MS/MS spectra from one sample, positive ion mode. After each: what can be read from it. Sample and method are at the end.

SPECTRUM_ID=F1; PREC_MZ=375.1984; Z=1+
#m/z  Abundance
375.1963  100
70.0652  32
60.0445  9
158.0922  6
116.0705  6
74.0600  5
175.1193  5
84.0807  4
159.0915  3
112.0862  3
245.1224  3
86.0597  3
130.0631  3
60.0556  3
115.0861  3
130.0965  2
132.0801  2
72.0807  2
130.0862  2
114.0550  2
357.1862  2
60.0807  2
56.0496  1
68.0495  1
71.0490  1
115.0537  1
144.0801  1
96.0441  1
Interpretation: Tentative formulas, best first: C14H27N6O6+ (score 0.85, explains 76%). If right, neutral C14H26N6O6, [M+H]+. Under C14H27N6O6+: peaks explained: 175.1193 C6H15N4O2+, 159.0915 C10H11N2+, 158.0922 C6H12N3O2+, 132.0801 C9H10N+, 130.0862 C6H12NO2+, 116.0705 C5H10NO2+, 115.0861 C5H11N2O+, 114.0550 C5H8NO2+, 112.0862 C5H10N3+, 86.0597 C4H8NO+, 84.0807 C5H10N+, 74.0600 C3H8NO+, 72.0807 C4H10N+, 70.0652 C4H8N+, 68.0495 C4H6N+, 60.0807 C3H10N+, 60.0445 C2H6NO+, 56.0496 C3H6N+. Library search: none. RT 8.5 min. CE 57.

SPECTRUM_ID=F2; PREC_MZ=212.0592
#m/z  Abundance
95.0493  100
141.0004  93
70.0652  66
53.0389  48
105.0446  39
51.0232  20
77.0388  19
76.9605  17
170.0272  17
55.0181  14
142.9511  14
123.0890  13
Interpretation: Low-mass fragments fit 105.0446 C6H5N2+, 95.0493 C6H7O+, 77.0388 C6H5+, 70.0652 C4H8N+, 55.0181 C3H3O+, 53.0389 C4H5+, 51.0232 C4H3+. Tentative formulas, best first: C6H14NO5S+ (score 0.43, explains 68%). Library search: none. RT 8.5 min. CE 57.

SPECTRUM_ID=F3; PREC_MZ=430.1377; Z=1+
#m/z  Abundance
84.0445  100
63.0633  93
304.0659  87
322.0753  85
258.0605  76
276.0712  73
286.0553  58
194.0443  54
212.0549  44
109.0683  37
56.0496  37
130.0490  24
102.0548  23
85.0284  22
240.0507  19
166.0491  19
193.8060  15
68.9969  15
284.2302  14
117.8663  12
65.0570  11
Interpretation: Low-mass fragments fit 102.0548 C4H8NO2+, 85.0284 C4H5O2+, 84.0445 C4H6NO+, 56.0496 C3H6N+. No confident formula. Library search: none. RT 8.7 min. CE 57.

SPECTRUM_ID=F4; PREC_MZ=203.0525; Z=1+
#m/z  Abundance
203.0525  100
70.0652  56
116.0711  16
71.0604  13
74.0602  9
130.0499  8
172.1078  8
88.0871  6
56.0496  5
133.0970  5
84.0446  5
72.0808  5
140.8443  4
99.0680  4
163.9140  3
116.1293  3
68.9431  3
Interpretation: Low-mass fragments fit 130.0499 C5H8NO3+, 84.0446 C4H6NO+, 71.0604 C3H7N2+, 56.0496 C3H6N+. No confident formula. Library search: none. RT 8.8 min. CE 57.

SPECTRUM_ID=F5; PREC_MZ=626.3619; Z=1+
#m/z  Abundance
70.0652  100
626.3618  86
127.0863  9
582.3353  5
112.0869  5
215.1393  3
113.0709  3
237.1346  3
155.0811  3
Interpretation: Low-mass fragments fit 127.0863 C6H11N2O+, 70.0652 C4H8N+. No confident formula. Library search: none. RT 9.1 min. CE 57.

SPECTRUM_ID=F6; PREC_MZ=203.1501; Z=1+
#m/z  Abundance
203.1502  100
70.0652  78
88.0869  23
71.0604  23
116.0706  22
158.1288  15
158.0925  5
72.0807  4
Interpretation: Tentatively Symmetric dimethylarginine, CN=C(NC)NCCCC(N)C(=O)O (C8H18N4O2, [M+H]+). Class: Carboxylic acids and derivatives. RT 9.1 min. CE 57.
Possible structures for C8H18N4O2 [M+H]+ (probability): 0.52 Symmetric dimethylarginine, CN=C(NC)NCCCC(N)C(=O)O | 0.12 N,N-dimethylarginine, [H]N=C(NCCCC(N)C(=O)O)N(C)C | 0.36 none of these
Peak assignments: 70.0652: C4H8N+ | 71.0604: C3H7N2+ | 72.0807: C4H10N+ | 88.0869: C3H10N3+ | 116.0706: C5H10NO2+ (C3H9N3 lost) | 158.0925: C6H12N3O2+ (C2H7N lost) | 158.1288: C7H16N3O+ (CH3NO lost) | 203.1502: C8H19N4O2+ (precursor)

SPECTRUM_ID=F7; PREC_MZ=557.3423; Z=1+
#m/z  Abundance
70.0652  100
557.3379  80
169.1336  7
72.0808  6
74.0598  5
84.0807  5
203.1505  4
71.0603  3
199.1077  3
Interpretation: Low-mass fragments fit 169.1336 C9H17N2O+, 72.0808 C4H10N+, 70.0652 C4H8N+. No confident formula. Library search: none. RT 9.1 min. CE 57.

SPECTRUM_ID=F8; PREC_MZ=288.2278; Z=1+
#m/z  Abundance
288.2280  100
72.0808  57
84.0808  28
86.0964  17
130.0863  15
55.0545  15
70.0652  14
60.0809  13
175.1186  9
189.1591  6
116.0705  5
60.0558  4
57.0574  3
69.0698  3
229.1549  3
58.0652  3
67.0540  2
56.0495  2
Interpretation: Tentative composition C14H30N3O3+. RT 9.1 min. CE 57.
Peak assignments: 55.0545: C4H7+ | 58.0652: C3H8N+ | 60.0809: C3H10N+ | 67.0540: C5H7+ | 69.0698: C5H9+ | 70.0652: C4H8N+ | 72.0808: C4H10N+ | 84.0808: C5H10N+ | 86.0964: C5H12N+ | 116.0705: C5H10NO2+ | 130.0863: C6H12NO2+ | 189.1591: C9H21N2O2+ (C5H9NO lost) | 229.1549: C11H21N2O3+ (C3H9N lost) | 288.2280: C14H30N3O3+ (precursor)

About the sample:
Organism or sample type: Homo sapiens
Instrument: Thermo Q Exactive HF hybrid Orbitrap
Study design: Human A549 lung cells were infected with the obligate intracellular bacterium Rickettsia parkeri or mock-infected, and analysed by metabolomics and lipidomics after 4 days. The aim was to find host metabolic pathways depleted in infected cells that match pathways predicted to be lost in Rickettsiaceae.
Strain: A549
Time: 4 days
Treatment: mock infection (DMEM only)
Material: A549 cells
Sample metadata: genotype: Human
Dataset: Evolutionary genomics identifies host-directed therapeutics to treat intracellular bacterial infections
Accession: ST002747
